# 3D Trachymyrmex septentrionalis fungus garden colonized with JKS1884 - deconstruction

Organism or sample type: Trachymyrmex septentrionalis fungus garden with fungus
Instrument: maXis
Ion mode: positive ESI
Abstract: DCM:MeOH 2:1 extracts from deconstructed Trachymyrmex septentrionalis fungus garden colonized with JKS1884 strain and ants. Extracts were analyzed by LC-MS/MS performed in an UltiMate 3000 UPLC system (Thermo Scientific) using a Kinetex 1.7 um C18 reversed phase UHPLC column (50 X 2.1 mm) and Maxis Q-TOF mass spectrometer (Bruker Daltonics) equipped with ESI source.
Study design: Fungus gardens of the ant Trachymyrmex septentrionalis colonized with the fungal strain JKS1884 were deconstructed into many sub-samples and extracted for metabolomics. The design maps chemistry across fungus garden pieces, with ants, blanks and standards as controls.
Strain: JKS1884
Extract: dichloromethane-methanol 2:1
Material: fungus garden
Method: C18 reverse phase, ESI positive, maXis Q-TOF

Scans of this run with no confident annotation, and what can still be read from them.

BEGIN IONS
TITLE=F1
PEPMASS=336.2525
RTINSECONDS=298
149.1337 100 C11H17+
161.1330 78 C12H17+
121.1019 72 C9H13+
273.2240 58
191.1433 58 C13H19O+
156.1380 56 C9H18NO+
175.1500 55
290.2483 52 C19H32NO+ loss of CH2O2
135.1159 47
147.1178 47 C11H15+
173.1355 44
177.1263 43
163.1490 41 C12H19+
119.0859 39 C9H11+
301.2182 36 C20H29O2+ loss of H2O + NH3
255.2108 35 C19H27+ loss of CH7NO3
159.1184 35
145.1037 31
END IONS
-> Likely formula C20H33NO3 ([M+H]+, ion C20H34NO3+). Estimated probability 0.75.

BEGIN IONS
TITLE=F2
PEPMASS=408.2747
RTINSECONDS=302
273.2190 100
362.2679 92 C22H36NO3+ loss of CH2O2
191.1424 80 C13H19O+
175.1488 75 C13H19+
149.1340 66
161.1338 62
301.2162 60 C20H29O2+
121.1030 53
280.1897 46 C16H26NO3+
255.2103 45 C19H27+
177.1271 39 C12H17O+
147.1198 38
228.1600 38 C12H22NO3+
139.1144 33
159.1183 32
109.1016 30 C8H13+
186.1135 29 C9H16NO3+
165.1291 28
END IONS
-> Likely formula C23H37NO5 ([M+H]+, ion C23H38NO5+). Estimated probability 0.96.
Candidates for C23H37NO5 [M+H]+, with the chance of each: C=C1CCC2C(C)(C(=O)O)CCCC2(C)C1CCC(C)CC(=O)NC(C)C(=O)O (in silico) 0.09; C=C1CCC2C(C)(C(=O)NC(C)C(=O)O)CCCC2(C)C1CCC(C)CC(=O)O (in silico) 0.03; other 0.88

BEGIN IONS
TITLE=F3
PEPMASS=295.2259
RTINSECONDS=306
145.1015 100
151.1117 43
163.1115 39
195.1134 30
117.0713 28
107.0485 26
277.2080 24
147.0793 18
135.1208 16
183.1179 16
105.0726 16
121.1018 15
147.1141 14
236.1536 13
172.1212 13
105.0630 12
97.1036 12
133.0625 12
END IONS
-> Ion formula C18H31O3+; adduct and structure open.

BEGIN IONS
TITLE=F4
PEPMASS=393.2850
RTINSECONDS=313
376.2588 100 C21H34N3O3+ loss of NH3
302.1881 18 C19H26O3+•
377.2612 17
292.2018 11 C16H26N3O2+
209.1286 9 C11H17N2O2+
293.1838 6
275.1755 4 C16H23N2O2+
378.2642 3
END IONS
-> [M+NH4]+ of C21H33N3O3; best candidate, uncertain: CC(C)(C)C(=O)Nc1cc(NC(=O)C(C)(C)C)cc(NC(=O)C(C)(C)C)c1. Estimated probability 0.67.
Candidates for C21H33N3O3 [M+NH4]+, with the chance of each: CC(C)(C)C(=O)Nc1cc(NC(=O)C(C)(C)C)cc(NC(=O)C(C)(C)C)c1 0.67; N-[3,5-bis(2-methylbutanoylamino)phenyl]-2-methylbutanamide, CCC(C)C(=O)Nc1cc(NC(=O)C(C)CC)cc(NC(=O)C(C)CC)c1 0.05; other 0.28

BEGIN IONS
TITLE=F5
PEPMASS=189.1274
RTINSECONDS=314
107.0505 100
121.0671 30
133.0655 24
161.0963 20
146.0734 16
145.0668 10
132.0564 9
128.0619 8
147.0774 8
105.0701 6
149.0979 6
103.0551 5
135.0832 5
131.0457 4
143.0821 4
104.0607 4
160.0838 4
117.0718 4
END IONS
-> Best ion formula, uncertain: C13H17O+. The call may need more than this one scan.

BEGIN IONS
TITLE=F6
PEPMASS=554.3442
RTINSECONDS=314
184.0737 100 C5H15NO4P+
104.1079 11 C5H14NO+
312.1193 11
256.0934 9
222.0881 8
299.1161 4
185.0803 4 C9H13O4+
340.1536 4 C13H27NO7P+
226.0790 4
511.3519 3
END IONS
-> Likely formula C26H52NO9P ([M+H]+, ion C26H53NO9P+). Likely class: Glycerophospholipids. Estimated probability 0.95.
Candidates for C26H52NO9P [M+H]+, with the chance of each: CC(=O)OC(COCCCCCCCCCCCCCCCC(=O)O)COP(=O)([O-])OCC[N+](C)(C)C 0.24; CCCCCCCCC1OC1CCCCCCCC(=O)OCC(COP(=O)([O-])OCC[N+](C)(C)C)OO (in silico) 0.05; other 0.71

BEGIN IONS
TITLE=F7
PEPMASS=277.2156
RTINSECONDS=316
105.0714 100
133.1030 84
119.0854 83 C9H11+
107.0853 82 C8H11+
147.1179 48 C11H15+
95.0878 48
129.0701 44 C10H9+
135.1167 38 C10H15+
131.0847 29
121.1012 27 C9H13+
185.1344 25
145.1015 25 C11H13+
143.0863 22 C11H11+
193.1245 20
175.1475 19 C13H19+
109.1011 18 C8H13+
277.2157 17 precursor
161.1297 16
END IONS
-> Ion formula C18H29O2+; adduct and structure open. Estimated probability 1.00.

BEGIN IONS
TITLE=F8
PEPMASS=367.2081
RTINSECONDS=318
207.0985 100 C10H16NaO3+
205.1208 16 C11H18NaO2+
333.2050 10
279.1189 9
221.1161 9 C11H18NaO3+
233.1181 7
224.1264 6
246.1242 6
208.1053 5
245.1154 5
110.0595 5
170.1185 4
169.0777 3
119.0840 3
365.2065 3
259.1341 3
238.1488 3
END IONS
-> A weak lead: FA 18:2;O4, C18H32O6, [M+Na]+. Estimated probability 0.51.

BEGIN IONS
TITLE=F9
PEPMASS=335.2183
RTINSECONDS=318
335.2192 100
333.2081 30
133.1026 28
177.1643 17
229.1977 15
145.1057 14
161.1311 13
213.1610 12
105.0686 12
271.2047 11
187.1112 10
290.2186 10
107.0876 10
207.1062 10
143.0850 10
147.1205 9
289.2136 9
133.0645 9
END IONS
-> Best ion formula, uncertain: C18H32NaO4+. This scan alone may not settle the call.

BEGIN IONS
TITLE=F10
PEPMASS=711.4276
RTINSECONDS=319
207.0986 100 C10H16NaO3+
367.2087 62 C18H32NaO6+
398.2431 36
333.2030 34 C18H30NaO4+
221.1166 20 C13H17O3+
208.1076 15
335.2185 12 C18H32NaO4+
279.1218 12
222.1176 11
399.2432 10
368.2098 8
205.1186 7
347.1758 7
135.0759 6
709.4102 6
283.0818 6 C13H15O7+
179.1038 6 C9H16NaO2+
229.0768 6
END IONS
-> A weak lead: FA 18:2;O4, C18H32O6, [2M+Na]+. Another ion of the same compound would help confirm this. Estimated probability 0.50.

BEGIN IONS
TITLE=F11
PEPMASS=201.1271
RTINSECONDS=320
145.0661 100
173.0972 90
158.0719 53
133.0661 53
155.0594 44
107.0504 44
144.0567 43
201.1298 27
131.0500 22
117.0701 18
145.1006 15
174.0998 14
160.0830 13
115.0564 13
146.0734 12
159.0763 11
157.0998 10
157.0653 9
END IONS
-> Best ion formula, uncertain: C14H17O+. The call may need more than this one scan.

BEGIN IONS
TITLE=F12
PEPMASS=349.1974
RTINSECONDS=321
261.1106 100 C13H18NaO4+ loss of C5H12O
263.1247 33 C13H20NaO4+ loss of C5H10O
262.1119 14
END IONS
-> Best ion formula, uncertain: C18H30NaO5+. Another ion of the same compound would help confirm this. Estimated probability 0.76.

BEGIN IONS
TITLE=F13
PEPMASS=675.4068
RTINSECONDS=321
261.1106 100 C13H18NaO4+
437.1960 20
349.2007 20
369.1919 11 C19H29O7+
262.1126 10
438.1917 8
351.1841 7
351.2126 7 C27H27+
263.1207 6
350.1978 4
220.1033 4
439.1997 3
365.1683 3
259.0867 3
353.2224 3
219.0959 3
END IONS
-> Best ion formula, uncertain: C36H60NaO10+. Estimated probability 0.87.

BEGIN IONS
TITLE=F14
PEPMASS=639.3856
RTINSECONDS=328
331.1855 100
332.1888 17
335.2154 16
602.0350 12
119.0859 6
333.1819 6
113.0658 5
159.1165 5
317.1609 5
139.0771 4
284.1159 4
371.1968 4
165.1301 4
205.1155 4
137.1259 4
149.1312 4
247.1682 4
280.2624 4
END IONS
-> Small ions: 159.1165 C12H15+, 119.0859 C9H11+.

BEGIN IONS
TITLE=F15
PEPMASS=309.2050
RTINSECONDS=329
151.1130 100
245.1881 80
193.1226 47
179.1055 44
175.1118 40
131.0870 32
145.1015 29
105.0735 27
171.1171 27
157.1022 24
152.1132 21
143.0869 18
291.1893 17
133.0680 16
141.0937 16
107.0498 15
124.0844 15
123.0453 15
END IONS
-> Ion formula C18H29O4+; adduct and structure open. This scan alone may not settle the call.

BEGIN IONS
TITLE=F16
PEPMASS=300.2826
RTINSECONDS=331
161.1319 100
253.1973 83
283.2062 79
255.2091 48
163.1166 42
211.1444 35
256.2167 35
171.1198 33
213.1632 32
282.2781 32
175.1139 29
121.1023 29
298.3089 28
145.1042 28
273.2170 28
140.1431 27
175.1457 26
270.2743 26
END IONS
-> Neutral losses: CH2O to 270.2743.

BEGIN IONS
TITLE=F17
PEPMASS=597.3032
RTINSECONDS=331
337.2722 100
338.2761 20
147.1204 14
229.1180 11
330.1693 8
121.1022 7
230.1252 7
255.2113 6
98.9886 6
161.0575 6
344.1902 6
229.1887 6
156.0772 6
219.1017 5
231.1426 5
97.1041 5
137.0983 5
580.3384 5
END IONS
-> Best ion formula, uncertain: C27H50O12P+. This scan alone may not settle the call.

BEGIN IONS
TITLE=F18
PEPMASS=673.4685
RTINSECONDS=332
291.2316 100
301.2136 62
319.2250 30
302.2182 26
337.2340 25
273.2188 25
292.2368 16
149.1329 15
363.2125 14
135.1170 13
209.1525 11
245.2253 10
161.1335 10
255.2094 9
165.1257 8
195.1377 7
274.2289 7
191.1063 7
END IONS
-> Small ions: 161.1335 C12H17+, 149.1329 C11H17+, 135.1170 C10H15+.

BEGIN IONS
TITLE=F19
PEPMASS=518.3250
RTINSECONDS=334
184.0738 100 C5H15NO4P+
104.1092 14
516.2603 9
125.0004 7 C2H6O4P+
365.1577 7
307.1473 7
174.1440 6
189.1646 6 C14H21+
95.0884 6
135.1156 5
249.1543 5
288.1512 5
234.1885 5
145.1053 5
174.0987 4
219.0993 4
373.2852 4 C21H42O3P+
265.0808 4
END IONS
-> A weak lead: LPC 18:3, C26H48NO7P, [M+H]+. Estimated probability 0.58.

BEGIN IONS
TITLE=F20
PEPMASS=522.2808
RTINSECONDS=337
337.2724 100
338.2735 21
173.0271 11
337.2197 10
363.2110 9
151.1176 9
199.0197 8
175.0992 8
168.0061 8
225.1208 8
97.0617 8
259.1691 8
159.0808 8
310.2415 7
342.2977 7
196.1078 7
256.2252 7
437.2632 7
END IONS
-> Best ion formula, uncertain: C24H45NO9P+.

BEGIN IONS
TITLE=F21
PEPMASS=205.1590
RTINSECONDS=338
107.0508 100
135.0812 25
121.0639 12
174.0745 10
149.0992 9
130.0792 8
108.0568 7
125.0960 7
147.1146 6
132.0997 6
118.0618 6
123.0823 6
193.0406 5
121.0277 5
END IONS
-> Ion formula C14H21O+; adduct and structure open. This scan alone may not settle the call. Much of the strong signal is not assigned to this ion.

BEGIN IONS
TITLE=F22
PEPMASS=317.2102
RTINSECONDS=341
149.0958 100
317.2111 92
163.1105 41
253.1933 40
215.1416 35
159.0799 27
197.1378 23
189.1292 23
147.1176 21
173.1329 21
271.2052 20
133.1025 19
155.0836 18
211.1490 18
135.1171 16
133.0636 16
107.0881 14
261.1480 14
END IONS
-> Best ion formula, uncertain: C20H29O3+. This scan alone may not settle the call.

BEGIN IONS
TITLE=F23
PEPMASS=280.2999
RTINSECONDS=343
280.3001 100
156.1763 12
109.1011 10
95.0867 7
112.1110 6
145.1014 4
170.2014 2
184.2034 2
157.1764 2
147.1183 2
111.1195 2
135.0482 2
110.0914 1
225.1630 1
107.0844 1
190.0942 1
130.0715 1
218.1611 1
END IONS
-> Best ion formula, uncertain: C19H38N+. This scan alone may not settle the call.

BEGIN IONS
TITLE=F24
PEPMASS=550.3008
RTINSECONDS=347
160.0768 100 C10H10NO+
188.0709 72 C11H10NO2+
219.1501 36 C13H19N2O+
120.0823 32
205.0988 23
247.1446 21 C14H19N2O2+
316.1653 19 C17H22N3O3+
245.0936 17 C13H13N2O3+
161.0799 14
189.0756 14
170.0611 13 C11H8NO+
304.1635 12 C11H22N5O5+
177.1044 10
134.0612 10 C8H8NO+
171.1486 8
199.1440 8 C10H19N2O2+
335.1361 7 C15H19N4O5+
217.0974 7 C12H13N2O2+
END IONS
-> Likely formula C30H39N5O5 ([M+H]+, ion C30H40N5O5+). Estimated probability 0.81.

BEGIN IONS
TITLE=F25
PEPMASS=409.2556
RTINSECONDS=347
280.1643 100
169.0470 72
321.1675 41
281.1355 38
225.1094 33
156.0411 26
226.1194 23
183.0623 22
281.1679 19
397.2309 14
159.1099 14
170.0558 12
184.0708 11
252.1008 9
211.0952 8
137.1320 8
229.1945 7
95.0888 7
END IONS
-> Formula candidates: C21H38NaO6+ (72% of fragment height). Small ions: 170.0558 C6H8N3O3+, 137.1320 C10H17+.
